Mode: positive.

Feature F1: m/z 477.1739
{"m_z": [89.0597,167.0080,180.1013,208.2267,252.9743,276.0509,301.1407,440.2356], "rel": [11.15,4.83,7.92,4.64,4.31,4.01,100.00,4.37], "label": ["C4H9O2+","","","","","","C16H22NaO4+",""]}
Identity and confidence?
Best ion formula, uncertain: C22H30NaO10+. CE 40.

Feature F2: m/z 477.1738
{"m_z": [85.0282,89.0599,165.9905,180.8458,190.0319,221.0808,283.8681,301.1411,382.0914,414.1376,419.2232,428.3106,448.3723], "rel": [5.38,5.84,5.44,4.75,5.12,7.17,4.72,100.00,5.24,4.13,5.16,4.61,4.57], "label": ["C4H5O2+","C4H9O2+","","","","C12H13O4+","","C16H22NaO4+","","","","",""]}
Identity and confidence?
Best ion formula, uncertain: C22H30NaO10+. CE 40.

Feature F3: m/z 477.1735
{"m_z": [180.1017,301.1410], "rel": [6.83,100.00], "label": ["","C16H22NaO4+"]}
What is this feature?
C22H30NaO10+; most likely C22H30O10 as [M+Na]+. No structure assigned. CE 40.

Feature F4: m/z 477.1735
{"m_z": [165.9906,180.1018,221.0807,301.1411], "rel": [5.39,4.54,4.87,100.00], "label": ["","","C12H13O4+","C16H22NaO4+"]}
Best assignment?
C22H30NaO10+; most likely C22H30O10 as [M+Na]+. No structure assigned. This scan alone may not settle the call. CE 40.

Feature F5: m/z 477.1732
{"m_z": [85.0284,89.0598,151.1118,178.2277,195.8741,202.1025,252.7554,301.1064,301.1410,338.8060], "rel": [5.27,5.09,5.22,6.58,4.16,4.23,4.46,4.89,100.00,4.42], "label": ["C4H5O2+","C4H9O2+","C10H15O+","","","","","","C16H22NaO4+",""]}
What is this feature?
C22H30NaO10+; most likely C22H30O10 as [M+Na]+. No structure assigned. CE 40.

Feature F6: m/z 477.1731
{"m_z": [85.0285,89.0598,253.2129,301.0714,301.1080,301.1410], "rel": [4.03,5.87,4.28,4.09,4.43,100.00], "label": ["C4H5O2+","C4H9O2+","","","C17H17O5+","C16H22NaO4+"]}
Which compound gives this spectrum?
Best ion formula, uncertain: C22H30NaO10+. This scan alone may not settle the call. CE 40.

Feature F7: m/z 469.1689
{"m_z": [99.0125,152.0314,169.0589,170.0604,173.1496,179.0701,183.0917,228.0337,231.1357,235.1325,257.0596,257.7813,275.0696,275.1255,285.9599,293.1338,293.1727,293.3124,301.0499,311.1170,319.0602,335.1581,415.8165,423.1761,430.4884,465.7894,465.8252], "rel": [5.08,7.76,6.67,67.24,4.73,8.48,5.26,5.42,28.17,6.16,4.93,5.00,6.85,100.00,5.00,23.16,5.86,4.50,8.39,5.65,6.06,11.69,4.92,5.69,4.98,4.32,6.26], "label": ["","","","","","C10H11O3+","","","C13H20NaO2+","C14H19O3+","","","","C14H20NaO4+","","","C15H26NaO4+","","","","","","","","","",""]}
What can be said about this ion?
Best ion formula, uncertain: C20H30NaO11+. This scan alone may not settle the call. CE 40.

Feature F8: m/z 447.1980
{"m_z": [55.0180,55.0543,57.0700,83.0608,84.0447,85.0286,85.1014,97.1014,101.0710,125.0965,127.0502,129.0661,130.0502,141.0187,142.1230,147.0769,149.0235,170.0603,171.0634,196.0604,208.1336,242.0663,243.0907,271.0607,271.0948,271.1222,287.0880,288.0720], "rel": [7.07,21.09,6.61,36.43,100.00,20.58,7.98,35.08,20.91,49.61,8.98,46.00,49.63,36.13,65.67,6.86,14.62,29.83,9.36,17.96,8.25,11.88,13.05,17.04,7.35,8.01,17.19,22.28], "label": ["C3H3O+","C4H7+","C4H9+","C4H7N2+","C4H6NO+","C4H5O2+","C6H13+","C7H13+","C4H9N2O+","C8H13O+","C5H7N2O2+","C5H9N2O2+","C5H8NO3+","C6H5O4+","C8H16NO+","C5H11N2O3+","C8H5O3+","C11H8NO+","","C9H10NO4+","C12H18NO2+","C10H12NO6+","","","","","C11H15N2O7+","C11H14NO8+"]}
Annotation?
Best ion formula, uncertain: C19H31N2O10+. CE 40.

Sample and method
Study organism: Homo sapiens
Study: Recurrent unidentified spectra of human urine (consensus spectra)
